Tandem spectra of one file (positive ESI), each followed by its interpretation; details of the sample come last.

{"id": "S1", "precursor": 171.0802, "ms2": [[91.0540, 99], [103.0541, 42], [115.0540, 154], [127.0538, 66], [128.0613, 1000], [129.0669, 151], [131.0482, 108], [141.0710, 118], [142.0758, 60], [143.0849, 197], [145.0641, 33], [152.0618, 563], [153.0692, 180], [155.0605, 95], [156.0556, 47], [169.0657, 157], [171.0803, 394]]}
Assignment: C12H11O+; most likely C12H10O as [M+H]+. No structure assigned. (p = 0.82). RT = 5.0 min.
Peak assignments: 171.0803 precursor; 153.0692 C12H9+ (loss of H2O); 152.0618 C12H8+•; 143.0849 C11H11+ (loss of CO); 131.0482 C9H7O+ (loss of C3H4); 128.0613 C10H8+•; 127.0538 C10H7+ (loss of C2H4O); 115.0540 C9H7+ (loss of C3H4O); 103.0541 C8H7+ (loss of C4H4O); 91.0540 C7H7+ (loss of C5H4O)

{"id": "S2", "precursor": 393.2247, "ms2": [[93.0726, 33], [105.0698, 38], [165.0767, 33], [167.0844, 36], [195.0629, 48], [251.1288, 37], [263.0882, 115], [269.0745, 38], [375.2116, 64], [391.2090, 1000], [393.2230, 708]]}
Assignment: C20H34NaO6+; most likely C20H34O6 as [M+Na]+. No structure assigned. RT = 5.1 min

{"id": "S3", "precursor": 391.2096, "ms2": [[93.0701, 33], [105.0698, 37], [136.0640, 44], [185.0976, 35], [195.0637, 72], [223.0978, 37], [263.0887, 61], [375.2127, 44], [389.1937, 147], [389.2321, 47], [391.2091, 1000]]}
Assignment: Best ion formula, uncertain: C20H32NaO6+. RT = 5.1 min

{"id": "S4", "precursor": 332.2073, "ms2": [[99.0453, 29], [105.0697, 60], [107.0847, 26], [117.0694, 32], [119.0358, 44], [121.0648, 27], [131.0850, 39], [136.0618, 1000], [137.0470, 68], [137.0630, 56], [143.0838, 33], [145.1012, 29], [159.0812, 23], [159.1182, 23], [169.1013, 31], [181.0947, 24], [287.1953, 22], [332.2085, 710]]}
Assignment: By mass alone: 136.0618 C5H6N5+, 105.0697 C8H9+. Commonly read as 136.0618 (protonated adenine), though other structures fit. RT = 5.2 min

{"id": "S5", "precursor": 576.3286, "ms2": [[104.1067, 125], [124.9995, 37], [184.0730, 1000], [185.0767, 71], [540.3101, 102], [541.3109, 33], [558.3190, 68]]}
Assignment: C28H51NO9P+; most likely C28H50NO9P as [M+H]+. No structure assigned. Class: Glycerophospholipids. (p = 0.93). RT = 5.3 min.
Peak assignments: 558.3190 C28H49NO8P+ (loss of H2O); 540.3101 C28H47NO7P+ (loss of 2 H2O); 184.0730 C5H15NO4P+; 104.1067 C5H14NO+

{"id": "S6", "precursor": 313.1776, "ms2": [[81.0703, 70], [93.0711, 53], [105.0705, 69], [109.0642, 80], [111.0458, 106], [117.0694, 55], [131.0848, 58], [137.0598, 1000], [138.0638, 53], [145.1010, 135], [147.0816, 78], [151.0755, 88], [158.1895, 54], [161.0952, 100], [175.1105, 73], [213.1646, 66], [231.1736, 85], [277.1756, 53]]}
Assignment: Best ion formula, uncertain: C18H26NaO3+. (p = 0.62). RT = 5.8 min.
Peak assignments: 231.1736 C16H23O+ (loss of C2H3NaO2); 213.1646 C16H21+ (loss of C2H5NaO3); 161.0952 C11H13O+ (loss of C7H13NaO2); 151.0755 C9H11O2+ (loss of C9H15NaO); 145.1010 C11H13+ (loss of C7H13NaO3); 137.0598 C8H9O2+ (loss of C10H17NaO); 131.0848 C10H11+ (loss of C8H15NaO3); 117.0694 C9H9+ (loss of C9H17NaO3); 109.0642 C7H9O+; 105.0705 C8H9+; 81.0703 C6H9+

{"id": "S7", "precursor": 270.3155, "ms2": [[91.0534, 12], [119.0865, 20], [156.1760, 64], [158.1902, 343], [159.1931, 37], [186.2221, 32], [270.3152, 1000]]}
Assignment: [M]+ of C18H40N, probably Dimethyldioctylammonium, CCCCCCCC[N+](C)(C)CCCCCCCC. Class: Organonitrogen compounds. (p = 0.82). RT = 6.1 min.
Possible structures for C18H40N [M]+ (probability): Dimethyldioctylammonium, CCCCCCCC[N+](C)(C)CCCCCCCC: 0.82; something else: 0.18
Peak assignments: 270.3152 precursor; 186.2221 C12H28N+ (loss of C6H12); 158.1902 C10H24N+ (loss of C8H16)

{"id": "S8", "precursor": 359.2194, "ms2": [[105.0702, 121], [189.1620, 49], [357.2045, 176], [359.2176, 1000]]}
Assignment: Ion formula C20H32NaO4+; adduct and structure open. RT = 6.5 min

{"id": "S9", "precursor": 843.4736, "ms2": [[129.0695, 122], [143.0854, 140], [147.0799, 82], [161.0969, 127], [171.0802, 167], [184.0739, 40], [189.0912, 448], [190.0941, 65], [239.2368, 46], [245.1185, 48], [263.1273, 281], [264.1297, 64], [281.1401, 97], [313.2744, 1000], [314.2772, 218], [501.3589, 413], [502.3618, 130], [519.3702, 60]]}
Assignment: Best ion formula, uncertain: C43H71O16+. (p = 0.82). RT = 6.8 min.
Peak assignments: 501.3589 C31H49O5+; 313.2744 C19H37O3+; 263.1273 C15H19O4+; 239.2368 C16H31O+; 189.0912 C12H13O2+; 171.0802 C12H11O+; 161.0969 C11H13O+; 147.0799 C10H11O+; 143.0854 C11H11+; 129.0695 C10H9+

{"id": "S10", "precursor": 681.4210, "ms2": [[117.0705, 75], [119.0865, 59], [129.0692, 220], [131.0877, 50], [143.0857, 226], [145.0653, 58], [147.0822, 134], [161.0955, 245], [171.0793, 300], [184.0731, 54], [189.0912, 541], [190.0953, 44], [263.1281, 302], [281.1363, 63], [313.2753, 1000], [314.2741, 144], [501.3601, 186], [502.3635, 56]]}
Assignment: Best ion formula, uncertain: C37H61O11+. RT = 7.4 min

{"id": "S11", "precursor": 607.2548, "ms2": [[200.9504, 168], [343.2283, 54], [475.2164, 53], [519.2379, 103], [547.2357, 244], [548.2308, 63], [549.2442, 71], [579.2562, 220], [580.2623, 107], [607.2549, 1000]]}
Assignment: Best ion formula, uncertain: C35H35N4O6+. RT = 8.0 min

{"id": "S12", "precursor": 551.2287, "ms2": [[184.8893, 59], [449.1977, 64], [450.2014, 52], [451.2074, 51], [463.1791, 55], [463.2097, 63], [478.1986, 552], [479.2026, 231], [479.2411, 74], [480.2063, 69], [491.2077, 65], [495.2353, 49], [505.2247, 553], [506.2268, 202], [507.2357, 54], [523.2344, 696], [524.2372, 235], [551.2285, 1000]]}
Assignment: Best ion formula, uncertain: C32H31N4O5+. (p = 0.59). RT = 8.2 min.
Peak assignments: 551.2285 precursor; 523.2344 C31H31N4O4+ (loss of CO); 505.2247 C31H29N4O3+ (loss of CH2O2); 491.2077 C30H27N4O3+ (loss of C2H4O2); 478.1986 C29H26N4O3+•; 449.1977 C28H25N4O2+ (loss of C4H6O3)

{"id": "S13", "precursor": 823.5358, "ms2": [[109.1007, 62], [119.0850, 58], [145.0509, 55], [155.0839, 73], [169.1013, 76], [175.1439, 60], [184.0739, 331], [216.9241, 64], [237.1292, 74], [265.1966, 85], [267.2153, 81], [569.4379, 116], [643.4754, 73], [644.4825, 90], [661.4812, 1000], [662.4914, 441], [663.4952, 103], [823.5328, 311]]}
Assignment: Neutral losses: C6H10O5 to 661.4812. By mass alone: 169.1013 C13H13+, 145.0509 C7H5N4+, 119.0850 C9H11+, 109.1007 C8H13+. RT = 8.4 min

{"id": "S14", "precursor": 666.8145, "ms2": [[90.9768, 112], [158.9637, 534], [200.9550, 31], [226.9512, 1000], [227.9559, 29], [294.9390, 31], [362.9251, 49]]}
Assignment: Likely inorganic or metal-containing ion. (p = 0.80). RT = 11.2 min

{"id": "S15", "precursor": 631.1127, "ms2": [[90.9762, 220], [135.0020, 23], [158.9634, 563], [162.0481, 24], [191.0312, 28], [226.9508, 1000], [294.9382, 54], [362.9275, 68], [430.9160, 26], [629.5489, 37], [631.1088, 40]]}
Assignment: Likely inorganic or metal-containing ion. (p = 0.80). RT = 11.4 min

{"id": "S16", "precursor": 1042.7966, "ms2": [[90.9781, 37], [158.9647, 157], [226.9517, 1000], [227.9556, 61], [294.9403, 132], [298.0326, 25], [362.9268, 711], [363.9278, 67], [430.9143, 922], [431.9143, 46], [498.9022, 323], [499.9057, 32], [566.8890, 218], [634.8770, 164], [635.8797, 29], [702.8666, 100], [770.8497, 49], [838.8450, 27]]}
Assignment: Reads as salt cluster ion (C15H13O28F3Na15+). (p = 0.95). RT = 12.1 min

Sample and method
Source: Gracilaria
Acquired on: maXis
Study design: Untargeted LC-MS/MS profiling of extracts from different seaweed species collected in Hawaii. The design compares species; there are no interventions.
Preparation in this study: 50% methanol/water extracts of dried seaweed; LC-MS/MS on a Bruker maXis qTOF.
Extract: 50% methanol/water
Material: seaweed thallus
Data set: Macroalgae samples from Kona, HI
